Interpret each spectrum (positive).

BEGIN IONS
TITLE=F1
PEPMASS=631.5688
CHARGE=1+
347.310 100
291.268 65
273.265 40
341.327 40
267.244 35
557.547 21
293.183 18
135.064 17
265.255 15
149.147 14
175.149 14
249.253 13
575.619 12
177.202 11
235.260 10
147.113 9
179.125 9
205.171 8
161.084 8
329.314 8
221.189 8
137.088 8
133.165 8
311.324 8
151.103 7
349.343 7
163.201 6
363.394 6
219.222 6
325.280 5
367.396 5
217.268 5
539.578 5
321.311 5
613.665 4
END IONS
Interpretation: Best ion formula, uncertain: C41H75O4+. Some main peaks are unassigned, so the spectrum may be mixed. Retention 19.3 min.

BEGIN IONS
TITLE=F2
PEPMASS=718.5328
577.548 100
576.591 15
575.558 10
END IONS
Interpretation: Best ion formula, uncertain: C39H75NO8P+. What was isolated is the M+2 isotope of that ion. Retention 19.4 min.

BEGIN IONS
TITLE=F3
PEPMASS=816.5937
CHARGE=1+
184.038 100 C4H11NO5P+
631.600 96
550.399 15
675.603 7
758.585 4
END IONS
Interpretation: Best ion formula, uncertain: C48H83NO7P+. This scan alone may not settle the call. Retention 19.5 min.

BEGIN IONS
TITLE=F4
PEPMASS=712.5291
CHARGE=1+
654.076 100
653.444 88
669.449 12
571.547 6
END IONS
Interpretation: Ion formula C38H76NNaO7P+; adduct and structure open. This scan alone may not settle the call. Some main peaks are unassigned, so the spectrum may be mixed. Retention 19.5 min.

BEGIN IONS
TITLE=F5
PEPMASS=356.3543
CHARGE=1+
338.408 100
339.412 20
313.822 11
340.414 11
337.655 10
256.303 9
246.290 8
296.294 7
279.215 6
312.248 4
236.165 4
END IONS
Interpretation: Ion formula C22H46NO2+; adduct and structure open. Some main peaks are unassigned, so the spectrum may be mixed. Retention 19.5 min.

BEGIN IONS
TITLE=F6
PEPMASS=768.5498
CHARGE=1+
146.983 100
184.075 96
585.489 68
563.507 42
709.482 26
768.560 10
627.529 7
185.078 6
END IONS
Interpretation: Best ion formula, uncertain: C43H77NO8P+. What was isolated is the M+2 isotope of that ion. Retention 19.5 min.

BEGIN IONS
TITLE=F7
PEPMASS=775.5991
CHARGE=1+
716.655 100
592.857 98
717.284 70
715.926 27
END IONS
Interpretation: Best ion formula, uncertain: C42H84N2O8P+. Some main peaks are unassigned, so the spectrum may be mixed. Retention 19.6 min.

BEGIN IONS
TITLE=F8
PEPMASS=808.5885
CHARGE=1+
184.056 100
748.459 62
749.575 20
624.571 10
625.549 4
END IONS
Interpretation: Best ion formula, uncertain: C46H83NO8P+. Retention 19.7 min.

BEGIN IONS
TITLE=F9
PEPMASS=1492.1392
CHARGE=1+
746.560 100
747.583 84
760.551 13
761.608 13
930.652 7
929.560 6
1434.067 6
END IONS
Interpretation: Best ion formula, uncertain: C82H161N2O16P2+. This ion alone may not settle the call. Some main peaks are unassigned, so the spectrum may be mixed. Retention 19.7 min.

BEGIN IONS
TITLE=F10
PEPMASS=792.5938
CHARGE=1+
184.050 100
651.569 70
607.607 23 C40H79O3+
606.747 4
END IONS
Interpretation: Best ion formula, uncertain: C46H83NO7P+. This scan alone may not settle the call. Retention 19.8 min.

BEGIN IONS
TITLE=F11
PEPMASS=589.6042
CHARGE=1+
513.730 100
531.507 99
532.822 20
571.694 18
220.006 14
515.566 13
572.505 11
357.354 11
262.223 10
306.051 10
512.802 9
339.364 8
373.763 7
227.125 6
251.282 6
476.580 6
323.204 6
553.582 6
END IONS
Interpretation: Likely inorganic or metal-containing ion. Retention 19.9 min.

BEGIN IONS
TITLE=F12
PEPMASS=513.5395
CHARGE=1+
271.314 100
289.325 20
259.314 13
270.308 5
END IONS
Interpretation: Likely inorganic or metal-containing ion. This scan alone may not settle the call. Retention 20.0 min.

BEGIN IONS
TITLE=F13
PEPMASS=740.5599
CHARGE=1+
681.487 100 C37H71NaO7P+ loss of C3H9N
146.983 56 C2H5NaO4P+
535.512 53 C35H67O3+
557.494 23 C35H66NaO3+
740.561 14 C40H80NNaO7P+ (precursor)
END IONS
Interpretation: A weak lead: PC O-32:1, C40H80NO7P, [M+Na]+. Retention 20.0 min.

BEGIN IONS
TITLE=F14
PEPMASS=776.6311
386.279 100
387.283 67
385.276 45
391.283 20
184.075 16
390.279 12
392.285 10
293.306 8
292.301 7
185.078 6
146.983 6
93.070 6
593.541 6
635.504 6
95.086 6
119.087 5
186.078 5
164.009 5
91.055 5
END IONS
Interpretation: Low-mass fragments fit 119.087 C9H11+, 95.086 C7H11+, 93.070 C7H9+. No formula scored well. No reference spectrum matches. Retention 20.0 min.

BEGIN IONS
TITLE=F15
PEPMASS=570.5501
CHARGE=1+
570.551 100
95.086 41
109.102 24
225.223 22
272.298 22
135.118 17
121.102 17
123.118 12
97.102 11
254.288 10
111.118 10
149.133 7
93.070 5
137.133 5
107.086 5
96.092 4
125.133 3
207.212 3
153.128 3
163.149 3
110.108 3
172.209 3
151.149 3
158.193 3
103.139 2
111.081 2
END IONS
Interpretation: Low-mass fragments fit 163.149 C12H19+, 153.128 C10H17O+, 151.149 C11H19+, 149.133 C11H17+, 137.133 C10H17+, 135.118 C10H15+, 125.133 C9H17+, 123.118 C9H15+, 121.102 C9H13+, 111.118 C8H15+, 109.102 C8H13+, 107.086 C8H11+, 97.102 C7H13+, 95.086 C7H11+, 93.070 C7H9+. Formula candidates: C35H72NO4+ (81% of fragment height). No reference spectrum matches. Retention 20.0 min.

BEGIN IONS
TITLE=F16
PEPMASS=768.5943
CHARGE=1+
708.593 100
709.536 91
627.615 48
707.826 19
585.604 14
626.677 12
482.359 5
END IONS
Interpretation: Best ion formula, uncertain: C44H83NO7P+. Retention 20.1 min.

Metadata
Organism: Homo sapiens
MS platform: LTQ Orbitrap Velos
Strain: HEK293T
Treatment: viral protein S plasmid
Time: 48 h
Material: cells
Data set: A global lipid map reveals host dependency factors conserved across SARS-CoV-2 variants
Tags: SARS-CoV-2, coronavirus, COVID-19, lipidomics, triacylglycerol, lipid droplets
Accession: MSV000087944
